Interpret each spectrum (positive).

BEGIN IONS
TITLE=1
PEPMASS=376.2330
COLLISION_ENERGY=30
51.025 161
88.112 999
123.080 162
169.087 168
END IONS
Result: Best ion formula, uncertain: C18H34NO7+. This scan alone may not settle the call. Estimated probability 0.83. Retention 18.5 min.

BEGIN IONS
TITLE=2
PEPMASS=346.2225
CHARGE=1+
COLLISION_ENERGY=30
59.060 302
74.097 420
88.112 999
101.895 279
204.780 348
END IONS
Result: Best ion formula, uncertain: C17H32NO6+. This scan alone may not settle the call. Estimated probability 0.87. Retention 18.6 min.

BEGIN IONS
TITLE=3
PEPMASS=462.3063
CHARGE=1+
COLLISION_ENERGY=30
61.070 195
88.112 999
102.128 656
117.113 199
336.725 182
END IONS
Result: By mass alone: 117.113 C4H13N4+, 102.128 C6H16N+, 88.112 C5H14N+. The spectrum may be mixed. Retention 18.6 min.

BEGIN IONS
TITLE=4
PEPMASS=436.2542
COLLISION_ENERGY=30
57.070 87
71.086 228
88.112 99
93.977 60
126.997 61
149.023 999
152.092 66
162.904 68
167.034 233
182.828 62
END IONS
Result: By mass alone: 152.092 C6H10N5+, 88.112 C5H14N+, 71.086 C5H11+, 57.070 C4H9+. The spectrum may be mixed. Retention 18.6 min.

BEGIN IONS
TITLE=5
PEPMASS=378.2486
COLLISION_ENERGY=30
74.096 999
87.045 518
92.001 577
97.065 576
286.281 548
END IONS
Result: Assigned ions: 97.065 C6H9O+, 87.045 C4H7O2+, 74.096 C4H12N+. Best ion formula, uncertain: C18H36NO7+. Estimated probability 0.64. The spectrum may be mixed. Retention 18.6 min.

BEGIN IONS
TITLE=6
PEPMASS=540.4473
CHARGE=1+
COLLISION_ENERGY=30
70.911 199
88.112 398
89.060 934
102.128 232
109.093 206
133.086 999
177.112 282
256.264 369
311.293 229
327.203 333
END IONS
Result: Best ion formula, uncertain: C28H62NO8+. Estimated probability 0.69. The spectrum may be mixed. Retention 18.6 min.

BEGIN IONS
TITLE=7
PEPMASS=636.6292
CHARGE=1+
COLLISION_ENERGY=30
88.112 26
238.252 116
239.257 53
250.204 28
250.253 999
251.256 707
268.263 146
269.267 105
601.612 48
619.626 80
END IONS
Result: Tentatively the lipid Cer 41:1;O2 (C41H81NO3, [M+H]+). This scan alone may not settle the call. Estimated probability 0.67. Retention 18.6 min.

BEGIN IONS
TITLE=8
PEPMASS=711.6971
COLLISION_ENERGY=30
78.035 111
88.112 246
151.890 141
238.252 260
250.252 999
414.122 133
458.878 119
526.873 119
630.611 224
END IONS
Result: Likely formula C44H87NO4 ([M+NH4]+, ion C44H91N2O4+). This scan alone may not settle the call. Estimated probability 0.80. Retention 18.6 min.

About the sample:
Organism or sample type: Caenorhabditis elegans
Instrument: Thermo Orbitrap ID-X Tribrid
Study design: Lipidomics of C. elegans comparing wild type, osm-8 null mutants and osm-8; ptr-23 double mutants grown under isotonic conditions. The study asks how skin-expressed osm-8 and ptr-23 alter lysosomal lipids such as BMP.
Material: whole worms (day 1 adults)
Time: day 1 adult
Method: positive mode lipidomics, C18
Medium: NGM plates with OP50, 51 mM NaCl
Genotype: wild type
Project: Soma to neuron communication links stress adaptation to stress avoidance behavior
